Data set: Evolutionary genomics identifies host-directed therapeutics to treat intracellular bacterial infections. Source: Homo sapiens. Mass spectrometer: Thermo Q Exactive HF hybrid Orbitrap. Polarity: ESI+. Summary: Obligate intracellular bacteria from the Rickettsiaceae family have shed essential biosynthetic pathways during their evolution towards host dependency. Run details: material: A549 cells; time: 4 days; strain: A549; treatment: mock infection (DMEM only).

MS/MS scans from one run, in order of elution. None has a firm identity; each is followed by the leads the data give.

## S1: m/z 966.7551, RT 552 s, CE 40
strong [> 40 %]: 621.4888 93.0707 [C7H9+] 91.0550 [C7H7+] 79.0551 [C6H7+] 67.0551 [C5H7+]. medium [10–40 %]: 695.5032 385.2752 [C25H37O3+] 145.1016 [C11H13+] 143.0860 [C11H11+] 135.1172 [C10H15+] 133.1017 [C10H13+] 131.0860 [C10H11+] 129.0703 [C10H9+] 121.1017 [C9H13+] 119.0860 [C9H11+] 117.0704 [C9H9+] 111.0811 [C7H11O+] 107.0861 [C8H11+] 105.0705 [C8H9+] 95.0863 [C7H11+] 83.0863 [C6H11+] 81.0707 [C6H9+] 69.0708 [C5H9+]. weak [≤ 10 %]: 293.2268 171.1168 157.1012 [C12H13+] 109.1016 [C8H13+] 95.0498 [C6H7O+].
ID: The ion is C63H100NO6+. Class: Glycerolipids.

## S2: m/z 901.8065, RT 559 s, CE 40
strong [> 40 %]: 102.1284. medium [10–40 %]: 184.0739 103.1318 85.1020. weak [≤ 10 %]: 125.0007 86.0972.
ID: Fragments with one fitting formula: 102.1284 C6H16N+, 86.0972 C5H12N+, 85.1020 C6H13+. No confident formula. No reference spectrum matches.

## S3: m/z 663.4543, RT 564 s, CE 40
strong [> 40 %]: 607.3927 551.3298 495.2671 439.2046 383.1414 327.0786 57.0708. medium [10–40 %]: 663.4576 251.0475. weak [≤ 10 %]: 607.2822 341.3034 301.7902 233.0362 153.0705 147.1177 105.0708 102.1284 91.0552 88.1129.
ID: Fragments with one fitting formula: 147.1177 C11H15+, 102.1284 C6H16N+, 91.0552 C7H7+, 88.1129 C5H14N+. No confident formula. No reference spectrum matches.

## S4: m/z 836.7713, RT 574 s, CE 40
strong [> 40 %]: 88.1129 [C5H14N+]. weak [≤ 10 %]: 71.0864.
ID: Ion formula probably C52H102NO6+.

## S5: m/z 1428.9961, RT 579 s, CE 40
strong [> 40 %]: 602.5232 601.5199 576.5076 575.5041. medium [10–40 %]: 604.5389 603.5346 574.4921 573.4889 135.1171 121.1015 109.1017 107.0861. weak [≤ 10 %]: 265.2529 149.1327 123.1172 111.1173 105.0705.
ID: The ion is C79H145O17P2+. What was isolated is the M+1 isotope of that ion.

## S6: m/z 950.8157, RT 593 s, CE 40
strong [> 40 %]: 74.0974 [C4H12N+]. weak [≤ 10 %]: 122.0818 [C4H12NO3+] 88.1130.
ID: Ion formula probably C59H109NNaO6+. This ion alone may not settle the call.

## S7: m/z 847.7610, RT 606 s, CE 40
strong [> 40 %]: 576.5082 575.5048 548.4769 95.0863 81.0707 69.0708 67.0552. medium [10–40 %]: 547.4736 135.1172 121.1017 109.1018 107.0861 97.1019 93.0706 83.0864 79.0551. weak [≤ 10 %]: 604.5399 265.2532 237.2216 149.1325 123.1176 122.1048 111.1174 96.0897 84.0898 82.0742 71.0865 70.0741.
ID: The ion is C53H100NO6+. Class: Glycerolipids. What was isolated is the M+1 isotope of that ion.

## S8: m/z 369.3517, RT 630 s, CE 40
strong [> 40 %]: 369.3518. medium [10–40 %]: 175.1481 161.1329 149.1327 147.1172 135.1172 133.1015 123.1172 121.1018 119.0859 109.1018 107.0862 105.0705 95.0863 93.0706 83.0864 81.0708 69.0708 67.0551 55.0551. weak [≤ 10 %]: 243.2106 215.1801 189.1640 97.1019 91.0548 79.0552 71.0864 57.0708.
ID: Fragments with one fitting formula: 135.1172 C10H15+, 133.1015 C10H13+, 123.1172 C9H15+, 121.1018 C9H13+, 119.0859 C9H11+, 109.1018 C8H13+, 107.0862 C8H11+, 105.0705 C8H9+, 97.1019 C7H13+, 95.0863 C7H11+, 93.0706 C7H9+, 91.0548 C7H7+, 83.0864 C6H11+, 81.0708 C6H9+, 79.0552 C6H7+, 71.0864 C5H11+, 69.0708 C5H9+, 67.0551 C5H7+, 57.0708 C4H9+, 55.0551 C4H7+. No confident formula. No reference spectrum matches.
